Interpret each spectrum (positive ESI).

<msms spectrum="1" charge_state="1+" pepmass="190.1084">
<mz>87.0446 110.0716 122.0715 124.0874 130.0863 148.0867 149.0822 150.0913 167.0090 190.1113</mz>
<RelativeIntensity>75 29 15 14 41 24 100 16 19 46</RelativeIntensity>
<ion>"" "C5H8N3+ (C4H4N2 lost)" "C6H8N3+ (C3H4N2 lost)" "C6H10N3+ (C3H2N2 lost)" "" "C8H10N3+ (CH2N2 lost)" "C7H9N4+ (C2H3N lost)" "C7H10N4+•" "" "C9H12N5+ (precursor)"</ion>
</msms>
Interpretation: Composition C9H12N5+; not identified further. This scan alone may not settle the call. tR 6.3 min.

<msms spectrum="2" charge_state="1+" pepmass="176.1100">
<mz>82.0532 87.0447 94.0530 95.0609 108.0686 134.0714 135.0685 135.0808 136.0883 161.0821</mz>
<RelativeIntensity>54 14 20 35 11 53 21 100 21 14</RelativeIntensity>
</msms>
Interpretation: No formula scored well. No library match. tR 6.3 min.

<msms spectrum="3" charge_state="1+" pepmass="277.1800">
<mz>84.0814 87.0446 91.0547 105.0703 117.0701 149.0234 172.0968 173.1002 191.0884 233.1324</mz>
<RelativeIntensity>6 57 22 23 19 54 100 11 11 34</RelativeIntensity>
<ion>"" "C4H7O2+" "C7H7+" "C8H9+" "C9H9+" "C8H5O3+" "" "" "" ""</ion>
</msms>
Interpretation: Best ion formula, uncertain: C17H25O3+. This scan alone may not settle the call. tR 6.3 min.
Ranked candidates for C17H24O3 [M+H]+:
  cyclandelate, CC1CC(OC(=O)C(O)c2ccccc2)CC(C)(C)C1: 0.31
  not listed: 0.69

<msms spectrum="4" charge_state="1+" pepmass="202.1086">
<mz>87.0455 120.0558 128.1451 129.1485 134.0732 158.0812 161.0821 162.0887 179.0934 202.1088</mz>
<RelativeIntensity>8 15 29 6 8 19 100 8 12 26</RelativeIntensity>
<ion>"" "C6H6N3+ (C4H6N2 lost)" "" "" "" "" "C8H9N4+ (C2H3N lost)" "" "" "C10H12N5+ (precursor)"</ion>
</msms>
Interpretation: Composition C10H12N5+; not identified further. This scan alone may not settle the call. tR 6.3 min.

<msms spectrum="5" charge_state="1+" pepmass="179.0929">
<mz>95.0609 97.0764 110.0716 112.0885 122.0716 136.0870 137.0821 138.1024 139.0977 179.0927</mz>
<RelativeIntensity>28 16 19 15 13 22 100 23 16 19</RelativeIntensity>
<ion>"C5H7N2+ (C3H4N2O lost)" "C5H9N2+ (C3H2N2O lost)" "C5H8N3+ (C3H3NO lost)" "" "C6H8N3+ (C2H3NO lost)" "C7H10N3+ (HNCO lost)" "C6H9N4+ (C2H2O lost)" "" "" "C8H11N4O+ (precursor)"</ion>
</msms>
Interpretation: Ion C8H11N4O+, likely [M+H]+ of C8H10N4O; structure open. tR 6.3 min.

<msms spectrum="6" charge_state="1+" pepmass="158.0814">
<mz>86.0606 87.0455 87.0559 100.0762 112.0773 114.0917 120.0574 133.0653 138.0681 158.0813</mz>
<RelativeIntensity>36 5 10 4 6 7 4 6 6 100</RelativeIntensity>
<ion>"C4H8NO+ (C3H4O2 lost)" "" "" "C5H10NO+ (C2H2O2 lost)" "" "C6H12NO+ (CO2 lost)" "" "" "" "C7H12NO3+ (precursor)"</ion>
</msms>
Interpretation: Best ion formula, uncertain: C7H12NO3+. tR 6.3 min.

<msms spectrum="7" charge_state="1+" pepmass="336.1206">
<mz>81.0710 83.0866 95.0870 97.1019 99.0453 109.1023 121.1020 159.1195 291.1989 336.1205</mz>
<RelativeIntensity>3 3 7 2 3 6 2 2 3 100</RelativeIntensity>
<ion>"C6H9+" "C6H11+" "" "C7H13+" "C5H7O2+" "C8H13+" "C9H13+" "" "" "C18H19NNaO4+ (precursor)"</ion>
</msms>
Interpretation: Composition C18H19NNaO4+; not identified further. This ion alone may not settle the call. tR 6.3 min.

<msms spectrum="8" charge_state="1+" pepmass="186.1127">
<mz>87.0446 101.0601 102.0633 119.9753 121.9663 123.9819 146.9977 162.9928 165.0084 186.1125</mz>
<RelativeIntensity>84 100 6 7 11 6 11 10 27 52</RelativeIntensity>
<ion>"C4H7O2+ (C5H9NO lost)" "C5H9O2+ (C4H7NO lost)" "" "" "" "" "" "" "" "C9H16NO3+ (precursor)"</ion>
</msms>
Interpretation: Composition C9H16NO3+; not identified further. This scan alone may not settle the call. tR 6.3 min.

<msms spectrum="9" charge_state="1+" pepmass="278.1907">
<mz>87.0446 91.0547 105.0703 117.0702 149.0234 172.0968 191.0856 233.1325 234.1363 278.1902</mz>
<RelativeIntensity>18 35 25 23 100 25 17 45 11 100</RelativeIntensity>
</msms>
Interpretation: Composition C20H24N+; not identified further. tR 6.4 min.

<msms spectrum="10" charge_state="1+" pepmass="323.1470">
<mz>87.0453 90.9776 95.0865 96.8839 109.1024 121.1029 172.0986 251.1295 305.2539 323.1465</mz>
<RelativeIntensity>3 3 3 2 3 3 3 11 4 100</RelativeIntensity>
<ion>"C4H7O2+" "" "C7H11+" "" "C8H13+" "" "" "C14H19O4+ (CH5NaO2 lost)" "" "C15H24NaO6+ (precursor)"</ion>
</msms>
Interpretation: Best ion formula, uncertain: C15H24NaO6+. This scan alone may not settle the call. tR 6.4 min.
Ranked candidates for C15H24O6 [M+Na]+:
  2-[2-(2-prop-2-enoyloxypropoxy)propoxy]propyl prop-2-enoate, C=CC(=O)OCC(C)OCC(C)OCC(C)OC(=O)C=C: 0.11
  3-[3-(3-prop-2-enoyloxypropoxy)propoxy]propyl prop-2-enoate, C=CC(=O)OCCCOCCCOCCCOC(=O)C=C: 0.03
  C=CC(=O)OCCOC(=O)CCCCCCCCC(=O)O (in silico): 0.03
  8-oxo-8-(4-prop-2-enoyloxybutoxy)octanoic acid, C=CC(=O)OCCCCOC(=O)CCCCCCC(=O)O: 0.03
  not listed: 0.80

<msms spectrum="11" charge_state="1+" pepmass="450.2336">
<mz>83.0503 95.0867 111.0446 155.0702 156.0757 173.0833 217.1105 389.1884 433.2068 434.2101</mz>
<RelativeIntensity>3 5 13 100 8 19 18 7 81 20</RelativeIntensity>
<ion>"" "C7H11+" "C6H7O2+" "C8H11O3+" "" "C11H11NO+•" "C13H15NO2+•" "" "C20H33O10+ (NH3 lost)" ""</ion>
</msms>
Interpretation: [M+NH4]+ of C20H32O10, probably 1,4,7,14,17,20-hexaoxacyclohexacosane-8,13,21,26-tetrone, O=C1CCCCC(=O)OCCOCCOC(=O)CCCCC(=O)OCCOCCO1. tR 6.4 min.
Ranked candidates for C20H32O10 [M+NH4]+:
  1,4,7,14,17,20-hexaoxacyclohexacosane-8,13,21,26-tetrone, O=C1CCCCC(=O)OCCOCCOC(=O)CCCCC(=O)OCCOCCO1: 0.72
  not listed: 0.28

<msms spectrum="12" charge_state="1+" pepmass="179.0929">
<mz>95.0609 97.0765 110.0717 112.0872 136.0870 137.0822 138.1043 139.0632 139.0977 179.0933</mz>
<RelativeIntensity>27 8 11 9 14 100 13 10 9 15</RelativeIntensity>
<ion>"C5H7N2+ (C3H4N2O lost)" "C5H9N2+ (C3H2N2O lost)" "C5H8N3+ (C3H3NO lost)" "C5H10N3+ (C3HNO lost)" "C7H10N3+ (HNCO lost)" "C6H9N4+ (C2H2O lost)" "" "" "" "C8H11N4O+ (precursor)"</ion>
</msms>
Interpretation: Ion C8H11N4O+, likely [M+H]+ of C8H10N4O; structure open. tR 6.4 min.

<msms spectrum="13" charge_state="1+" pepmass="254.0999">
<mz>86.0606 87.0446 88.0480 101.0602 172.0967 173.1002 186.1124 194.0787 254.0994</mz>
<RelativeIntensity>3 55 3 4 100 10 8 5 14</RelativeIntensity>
<ion>"" "C4H7O2+" "" "C5H9O2+" "C8H14NO3+ (C2H3NaO2 lost)" "" "C9H16NO3+ (CHNaO2 lost)" "C8H13NNaO3+ (C2H4O2 lost)" "C10H17NNaO5+ (precursor)"</ion>
</msms>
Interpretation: Tentatively 2-[acetyl(2-acetyloxyethyl)amino]ethyl acetate, CC(=O)OCCN(CCOC(C)=O)C(C)=O (C10H17NO5, [M+Na]+). tR 6.4 min.
Ranked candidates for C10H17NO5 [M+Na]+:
  2-[acetyl(2-acetyloxyethyl)amino]ethyl acetate, CC(=O)OCCN(CCOC(C)=O)C(C)=O: 0.65
  not listed: 0.35

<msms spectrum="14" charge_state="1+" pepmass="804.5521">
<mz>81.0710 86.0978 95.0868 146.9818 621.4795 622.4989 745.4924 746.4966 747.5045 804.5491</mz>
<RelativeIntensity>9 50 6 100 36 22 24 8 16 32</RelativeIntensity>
<ion>"C6H9+" "" "C7H11+" "C2H5NaO4P+" "" "" "" "" "" "C44H80NNaO8P+ (precursor)"</ion>
</msms>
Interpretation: Tentatively the lipid PC 36:4 (C44H80NO8P, [M+Na]+). This scan alone may not settle the call. tR 6.4 min.

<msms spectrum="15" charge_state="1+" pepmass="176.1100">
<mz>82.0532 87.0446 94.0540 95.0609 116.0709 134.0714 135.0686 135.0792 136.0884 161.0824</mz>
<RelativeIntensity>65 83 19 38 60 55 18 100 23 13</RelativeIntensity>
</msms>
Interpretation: No formula scored well. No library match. tR 6.5 min.

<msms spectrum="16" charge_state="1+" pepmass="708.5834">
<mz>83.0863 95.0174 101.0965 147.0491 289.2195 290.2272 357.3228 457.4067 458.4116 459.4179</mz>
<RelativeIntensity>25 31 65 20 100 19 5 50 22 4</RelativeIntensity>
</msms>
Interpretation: Small ions: 101.0965 C6H13O+, 83.0863 C6H11+. No formula scored well. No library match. tR 6.5 min.

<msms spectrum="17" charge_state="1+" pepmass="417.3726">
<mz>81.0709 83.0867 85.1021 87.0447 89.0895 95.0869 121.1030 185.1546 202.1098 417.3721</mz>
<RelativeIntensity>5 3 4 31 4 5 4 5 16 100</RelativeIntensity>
<ion>"C6H9+" "C6H11+" "C6H13+" "C4H7O2+" "" "" "" "C11H21O2+" "" "C28H49O2+ (precursor)"</ion>
</msms>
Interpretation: Best ion formula, uncertain: C28H49O2+. This scan alone may not settle the call. tR 6.5 min.

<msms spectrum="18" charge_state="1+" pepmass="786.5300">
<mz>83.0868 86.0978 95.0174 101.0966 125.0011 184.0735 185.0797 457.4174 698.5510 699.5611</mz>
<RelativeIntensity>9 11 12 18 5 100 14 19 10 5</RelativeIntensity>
<ion>"C6H11+" "" "" "C6H13O+" "C2H6O4P+" "C5H15NO4P+" "" "" "C40H77NO6P+ (C2O4 lost)" ""</ion>
</msms>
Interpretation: Best ion formula, uncertain: C42H77NO10P+. tR 6.5 min.

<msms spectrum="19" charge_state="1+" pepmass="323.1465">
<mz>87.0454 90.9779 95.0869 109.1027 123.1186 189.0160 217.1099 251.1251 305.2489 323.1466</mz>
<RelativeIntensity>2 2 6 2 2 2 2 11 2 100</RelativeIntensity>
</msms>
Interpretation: Best ion formula, uncertain: C15H24NaO6+. tR 6.5 min.

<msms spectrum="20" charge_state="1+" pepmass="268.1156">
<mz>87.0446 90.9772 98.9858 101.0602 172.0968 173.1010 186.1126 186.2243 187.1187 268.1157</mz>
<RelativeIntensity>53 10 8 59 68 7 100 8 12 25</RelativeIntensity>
<ion>"C4H7O2+" "" "" "C5H9O2+" "C8H14NO3+ (C3H5NaO2 lost)" "" "C9H16NO3+ (C2H3NaO2 lost)" "" "" "C11H19NNaO5+ (precursor)"</ion>
</msms>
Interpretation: Ion C11H19NNaO5+, likely [M+Na]+ of C11H19NO5; structure open. This ion alone may not settle the call. tR 6.5 min.

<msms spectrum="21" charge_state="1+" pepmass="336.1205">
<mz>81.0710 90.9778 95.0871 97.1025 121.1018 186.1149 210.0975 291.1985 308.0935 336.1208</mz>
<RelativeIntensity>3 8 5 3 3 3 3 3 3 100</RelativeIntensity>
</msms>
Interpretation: Composition C18H19NNaO4+; not identified further. This ion alone may not settle the call. tR 6.5 min.

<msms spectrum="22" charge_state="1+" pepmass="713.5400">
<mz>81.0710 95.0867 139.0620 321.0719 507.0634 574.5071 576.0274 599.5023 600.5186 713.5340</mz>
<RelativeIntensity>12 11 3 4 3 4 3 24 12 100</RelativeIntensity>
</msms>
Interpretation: Small ions: 139.0620 C5H7N4O+. No formula scored well. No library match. tR 6.5 min.

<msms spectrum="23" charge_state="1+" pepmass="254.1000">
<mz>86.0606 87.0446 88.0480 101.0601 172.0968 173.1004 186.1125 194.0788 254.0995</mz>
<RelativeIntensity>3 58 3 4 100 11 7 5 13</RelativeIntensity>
<ion>"" "C4H7O2+" "" "C5H9O2+" "C8H14NO3+ (C2H3NaO2 lost)" "" "C9H16NO3+ (CHNaO2 lost)" "C8H13NNaO3+ (C2H4O2 lost)" "C10H17NNaO5+ (precursor)"</ion>
</msms>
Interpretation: Tentatively 2-[acetyl(2-acetyloxyethyl)amino]ethyl acetate, CC(=O)OCCN(CCOC(C)=O)C(C)=O (C10H17NO5, [M+Na]+). tR 6.5 min.
Ranked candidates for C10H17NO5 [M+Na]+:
  2-[acetyl(2-acetyloxyethyl)amino]ethyl acetate, CC(=O)OCCN(CCOC(C)=O)C(C)=O: 0.65
  not listed: 0.35

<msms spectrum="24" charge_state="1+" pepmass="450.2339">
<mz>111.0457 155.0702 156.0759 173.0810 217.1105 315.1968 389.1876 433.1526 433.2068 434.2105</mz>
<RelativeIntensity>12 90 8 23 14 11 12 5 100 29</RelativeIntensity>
<ion>"" "C8H11O3+" "" "C8H13O4+" "C13H15NO2+•" "" "" "" "C20H33O10+ (NH3 lost)" ""</ion>
</msms>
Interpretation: [M+NH4]+ of C20H32O10, probably 1,4,7,14,17,20-hexaoxacyclohexacosane-8,13,21,26-tetrone, O=C1CCCCC(=O)OCCOCCOC(=O)CCCCC(=O)OCCOCCO1. tR 6.5 min.
Ranked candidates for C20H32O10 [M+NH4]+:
  1,4,7,14,17,20-hexaoxacyclohexacosane-8,13,21,26-tetrone, O=C1CCCCC(=O)OCCOCCOC(=O)CCCCC(=O)OCCOCCO1: 0.73
  not listed: 0.27

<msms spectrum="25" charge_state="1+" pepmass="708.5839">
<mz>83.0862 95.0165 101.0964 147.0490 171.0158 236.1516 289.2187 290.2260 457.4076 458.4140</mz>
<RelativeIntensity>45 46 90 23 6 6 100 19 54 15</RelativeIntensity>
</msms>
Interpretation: Small ions: 101.0964 C6H13O+, 83.0862 C6H11+. No formula scored well. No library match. tR 6.6 min.

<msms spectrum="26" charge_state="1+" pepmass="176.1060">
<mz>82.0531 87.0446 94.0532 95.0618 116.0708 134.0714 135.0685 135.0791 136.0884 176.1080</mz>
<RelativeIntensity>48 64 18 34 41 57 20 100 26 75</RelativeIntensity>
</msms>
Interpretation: Best ion formula, uncertain: C11H14NO+. tR 6.6 min.

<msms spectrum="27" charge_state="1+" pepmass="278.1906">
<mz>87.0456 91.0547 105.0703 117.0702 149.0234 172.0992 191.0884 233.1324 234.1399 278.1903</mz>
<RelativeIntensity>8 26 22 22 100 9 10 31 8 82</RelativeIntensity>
<ion>"" "C7H7+" "C8H9+" "C9H9+" "" "" "" "C18H17+ (C2H7N lost)" "" "C20H24N+ (precursor)"</ion>
</msms>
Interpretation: Composition C20H24N+; not identified further. tR 6.6 min.

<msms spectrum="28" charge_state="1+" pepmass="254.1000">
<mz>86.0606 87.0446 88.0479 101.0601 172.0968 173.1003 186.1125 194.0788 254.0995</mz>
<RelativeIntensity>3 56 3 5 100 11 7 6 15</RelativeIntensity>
<ion>"" "C4H7O2+" "" "C5H9O2+" "C8H14NO3+ (C2H3NaO2 lost)" "" "C9H16NO3+ (CHNaO2 lost)" "C8H13NNaO3+ (C2H4O2 lost)" "C10H17NNaO5+ (precursor)"</ion>
</msms>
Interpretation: Tentatively 2-[acetyl(2-acetyloxyethyl)amino]ethyl acetate, CC(=O)OCCN(CCOC(C)=O)C(C)=O (C10H17NO5, [M+Na]+). Class: Carboxylic acids and derivatives. tR 6.6 min.
Ranked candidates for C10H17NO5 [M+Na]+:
  2-[acetyl(2-acetyloxyethyl)amino]ethyl acetate, CC(=O)OCCN(CCOC(C)=O)C(C)=O: 0.65
  not listed: 0.35

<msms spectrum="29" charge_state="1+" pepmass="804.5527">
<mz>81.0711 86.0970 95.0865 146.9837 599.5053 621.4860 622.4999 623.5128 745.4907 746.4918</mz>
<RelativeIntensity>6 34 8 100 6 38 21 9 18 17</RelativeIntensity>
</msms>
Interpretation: Composition C44H80NNaO8P+; not identified further. tR 6.7 min.

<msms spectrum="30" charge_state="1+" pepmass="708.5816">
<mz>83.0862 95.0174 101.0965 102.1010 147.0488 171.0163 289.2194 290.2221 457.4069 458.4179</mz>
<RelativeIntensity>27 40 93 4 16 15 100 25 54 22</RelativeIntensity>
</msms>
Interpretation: Small ions: 101.0965 C6H13O+, 83.0862 C6H11+. No formula scored well. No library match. tR 6.7 min.

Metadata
MS platform: Q-Exactive
Study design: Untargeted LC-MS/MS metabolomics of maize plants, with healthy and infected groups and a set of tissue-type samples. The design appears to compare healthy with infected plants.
Run type: pooled QC
Method: Q-Exactive LC-MS/MS
Study: 3D-Maize I
